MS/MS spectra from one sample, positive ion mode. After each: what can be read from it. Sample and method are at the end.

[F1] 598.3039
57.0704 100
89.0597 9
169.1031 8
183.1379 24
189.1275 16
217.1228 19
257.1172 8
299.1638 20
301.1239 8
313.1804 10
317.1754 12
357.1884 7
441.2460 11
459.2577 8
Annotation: By mass alone: 89.0597 C4H9O2+, 57.0704 C4H9+. Tentative formulas, best first: C30H48NO9S+ (score 0.08, explains 96%). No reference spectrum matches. Eluted at 187 s.

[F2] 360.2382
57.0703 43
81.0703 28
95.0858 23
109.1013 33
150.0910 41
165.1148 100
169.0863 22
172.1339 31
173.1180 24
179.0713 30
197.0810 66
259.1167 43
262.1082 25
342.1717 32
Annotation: Best ion formula, uncertain: C18H34NO6+. Eluted at 188 s.
Peaks: 57.0703 C4H9+; 81.0703 C6H9+; 95.0858 C7H11+; 109.1013 C8H13+; 150.0910 C9H12NO+; 165.1148 C10H15NO+•; 169.0863 C9H13O3+ (loss of C9H21NO3); 172.1339 C9H18NO2+ (loss of C9H16O4); 173.1180 C9H17O3+ (loss of C9H17NO3); 179.0713 C10H11O3+ (loss of C8H23NO3); 197.0810 C10H13O4+ (loss of C8H21NO2); 259.1167 C12H19O6+ (loss of C6H15N)

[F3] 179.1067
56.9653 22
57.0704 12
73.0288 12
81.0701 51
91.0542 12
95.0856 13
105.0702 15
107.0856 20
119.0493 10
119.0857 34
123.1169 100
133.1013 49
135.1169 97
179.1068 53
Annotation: Likely formula C11H14O2 ([M+H]+, ion C11H15O2+). Eluted at 185 s.
Peaks: 57.0704 C4H9+ (loss of C7H6O2); 73.0288 C3H5O2+ (loss of C8H10); 81.0701 C6H9+ (loss of C5H6O2); 91.0542 C7H7+ (loss of C4H8O2); 95.0856 C7H11+ (loss of C4H4O2); 105.0702 C8H9+ (loss of C3H6O2); 107.0856 C8H11+ (loss of C3H4O2); 119.0493 C8H7O+ (loss of C3H8O); 119.0857 C9H11+ (loss of C2H4O2); 123.1169 C9H15+ (loss of C2O2); 133.1013 C10H13+ (loss of CH2O2); 135.1169 C10H15+ (loss of CO2); 179.1068 C11H15O2+ (precursor)

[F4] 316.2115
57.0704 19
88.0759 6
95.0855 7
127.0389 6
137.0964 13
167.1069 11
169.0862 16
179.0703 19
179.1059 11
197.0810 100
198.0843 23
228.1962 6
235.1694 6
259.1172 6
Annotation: Best ion formula, uncertain: C16H30NO5+. Much of the strong signal is not assigned to this ion. Eluted at 194 s.

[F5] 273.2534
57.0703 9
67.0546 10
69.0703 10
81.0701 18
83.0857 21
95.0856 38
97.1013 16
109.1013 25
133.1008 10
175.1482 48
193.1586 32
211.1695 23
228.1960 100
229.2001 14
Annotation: Losses from the precursor: C2H7N to 228.1960. By mass alone: 97.1013 C7H13+, 95.0856 C7H11+, 83.0857 C6H11+, 69.0703 C5H9+, 67.0546 C5H7+, 57.0703 C4H9+. Tentative formulas, best first: C15H33N2O2+ (score 0.13, explains 72%). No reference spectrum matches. Eluted at 192 s.

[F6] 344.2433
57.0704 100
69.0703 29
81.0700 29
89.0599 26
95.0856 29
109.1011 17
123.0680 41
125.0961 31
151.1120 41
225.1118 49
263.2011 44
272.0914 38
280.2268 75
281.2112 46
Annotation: Best ion formula, uncertain: C18H34NO5+. Eluted at 192 s.
Peaks: 57.0704 C4H9+; 69.0703 C5H9+; 81.0700 C6H9+; 95.0856 C7H11+; 109.1011 C8H13+; 125.0961 C8H13O+; 151.1120 C10H15O+ (loss of C8H19NO4); 263.2011 C17H27O2+ (loss of CH7NO3); 280.2268 C17H30NO2+ (loss of CH2O2 + H2O); 281.2112 C17H29O3+ (loss of CH5NO2)

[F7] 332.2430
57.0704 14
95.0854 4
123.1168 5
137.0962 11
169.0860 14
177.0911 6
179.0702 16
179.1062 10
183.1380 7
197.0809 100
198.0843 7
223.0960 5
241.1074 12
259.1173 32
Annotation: Best ion formula, uncertain: C17H34NO5+. This scan alone may not settle the call. Much of the strong signal is not assigned to this ion. Eluted at 193 s.

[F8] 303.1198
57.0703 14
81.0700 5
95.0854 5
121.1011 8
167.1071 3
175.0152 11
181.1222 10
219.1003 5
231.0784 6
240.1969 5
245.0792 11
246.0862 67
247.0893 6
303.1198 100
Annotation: Likely formula C15H20O5 ([M+Na]+, ion C15H20NaO5+). Eluted at 190 s.
Peaks: 57.0703 C4H9+; 81.0700 C6H9+; 95.0854 C7H11+; 121.1011 C9H13+ (loss of C6H7NaO5); 167.1071 C10H15O2+ (loss of C5H5NaO3); 181.1222 C11H17O2+ (loss of C4H3NaO3); 219.1003 C11H16NaO3+ (loss of C4H4O2); 245.0792 C12H14NaO4+ (loss of C3H6O); 246.0862 C12H15NaO4+•; 303.1198 C15H20NaO5+ (precursor)

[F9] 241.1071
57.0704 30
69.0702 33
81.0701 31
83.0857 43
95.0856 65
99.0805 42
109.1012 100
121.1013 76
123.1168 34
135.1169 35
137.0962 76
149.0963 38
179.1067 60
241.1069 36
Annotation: Likely formula C12H16O5 ([M+H]+, ion C12H17O5+). Eluted at 195 s.
Peaks: 57.0704 C4H9+ (loss of C8H8O5); 69.0702 C5H9+ (loss of C7H8O5); 81.0701 C6H9+ (loss of C6H8O5); 83.0857 C6H11+ (loss of C6H6O5); 95.0856 C7H11+ (loss of C5H6O5); 99.0805 C6H11O+ (loss of C6H6O4); 109.1012 C8H13+ (loss of C4H4O5); 121.1013 C9H13+ (loss of C3H4O5); 123.1168 C9H15+ (loss of C3H2O5); 135.1169 C10H15+ (loss of C2H2O5); 137.0962 C9H13O+ (loss of C3H4O4); 149.0963 C10H13O+ (loss of C2H4O4); 179.1067 C11H15O2+ (loss of CH2O3); 241.1069 C12H17O5+ (precursor)

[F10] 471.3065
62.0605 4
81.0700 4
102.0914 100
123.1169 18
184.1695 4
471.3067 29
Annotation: Best ion formula, uncertain: C24H43N2O7+. Eluted at 187 s.
Peaks: 62.0605 C2H8NO+; 81.0700 C6H9+; 102.0914 C5H12NO+; 123.1169 C9H15+; 184.1695 C11H22NO+; 471.3067 C24H43N2O7+ (precursor)

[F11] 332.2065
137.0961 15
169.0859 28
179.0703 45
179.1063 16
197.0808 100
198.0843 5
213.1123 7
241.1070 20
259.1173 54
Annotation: Likely formula C16H26O6 ([M+NH4]+, ion C16H30NO6+). Eluted at 189 s.
Peaks: 137.0961 C9H13O+ (loss of C7H17NO5); 169.0859 C9H13O3+ (loss of C7H17NO3); 179.0703 C10H11O3+ (loss of C6H19NO3); 179.1063 C11H15O2+ (loss of C5H15NO4); 213.1123 C11H17O4+ (loss of C5H13NO2); 259.1173 C12H19O6+ (loss of C4H11N)

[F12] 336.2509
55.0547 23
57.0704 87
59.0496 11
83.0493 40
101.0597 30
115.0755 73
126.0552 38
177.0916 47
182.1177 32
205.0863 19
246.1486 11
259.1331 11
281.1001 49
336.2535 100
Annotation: Best ion formula, uncertain: C20H34NO3+. This scan alone may not settle the call. Eluted at 192 s.
Peaks: 55.0547 C4H7+; 57.0704 C4H9+; 59.0496 C3H7O+; 83.0493 C5H7O+; 101.0597 C5H9O2+; 115.0755 C6H11O2+; 126.0552 C6H8NO2+; 177.0916 C11H13O2+ (loss of C9H21NO); 182.1177 C10H16NO2+ (loss of C10H18O); 336.2535 C20H34NO3+ (precursor)

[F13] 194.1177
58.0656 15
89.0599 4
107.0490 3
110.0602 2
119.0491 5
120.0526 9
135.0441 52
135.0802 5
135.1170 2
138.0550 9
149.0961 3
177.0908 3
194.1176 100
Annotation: Likely formula C11H15NO2 ([M+H]+, ion C11H16NO2+). Eluted at 190 s.
Peaks: 58.0656 C3H8N+ (loss of C8H8O2); 107.0490 C7H7O+ (loss of C4H9NO); 110.0602 C6H8NO+ (loss of C5H8O); 119.0491 C8H7O+ (loss of C3H9NO); 135.0441 C8H7O2+ (loss of C3H9N); 135.0802 C9H11O+ (loss of C2H5NO); 135.1170 C10H15+ (loss of CHNO2); 138.0550 C7H8NO2+ (loss of C4H8); 149.0961 C10H13O+ (loss of CH3NO); 177.0908 C11H13O2+ (loss of NH3); 194.1176 C11H16NO2+ (precursor)

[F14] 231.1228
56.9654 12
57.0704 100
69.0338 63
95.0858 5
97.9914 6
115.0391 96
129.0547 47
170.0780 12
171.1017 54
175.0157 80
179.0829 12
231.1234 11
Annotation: Best ion formula, uncertain: C11H19O5+. Eluted at 187 s.
Peaks: 57.0704 C4H9+ (loss of C7H10O5); 69.0338 C4H5O+ (loss of C7H14O4); 95.0858 C7H11+ (loss of C4H8O5); 115.0391 C5H7O3+ (loss of C6H12O2); 129.0547 C6H9O3+ (loss of C5H10O2); 171.1017 C9H15O3+ (loss of C2H4O2); 231.1234 C11H19O5+ (precursor)

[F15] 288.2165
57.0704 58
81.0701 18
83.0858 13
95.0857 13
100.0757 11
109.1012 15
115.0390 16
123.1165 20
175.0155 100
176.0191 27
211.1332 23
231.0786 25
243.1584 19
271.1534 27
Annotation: Likely formula C15H26O4 ([M+NH4]+, ion C15H30NO4+). Eluted at 189 s.
Peaks: 57.0704 C4H9+; 81.0701 C6H9+; 83.0858 C6H11+; 95.0857 C7H11+ (loss of C8H19NO4); 109.1012 C8H13+ (loss of C7H17NO4); 115.0390 C5H7O3+ (loss of C10H23NO); 123.1165 C9H15+ (loss of C6H15NO4); 211.1332 C12H19O3+ (loss of C3H11NO); 243.1584 C13H23O4+ (loss of C2H7N)

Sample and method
Source given for the study: environmental samples
MS platform: Q Exactive
Preparation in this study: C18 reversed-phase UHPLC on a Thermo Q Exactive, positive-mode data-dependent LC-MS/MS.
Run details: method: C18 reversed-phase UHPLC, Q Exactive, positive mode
Project: EMP 500 Metabolomics
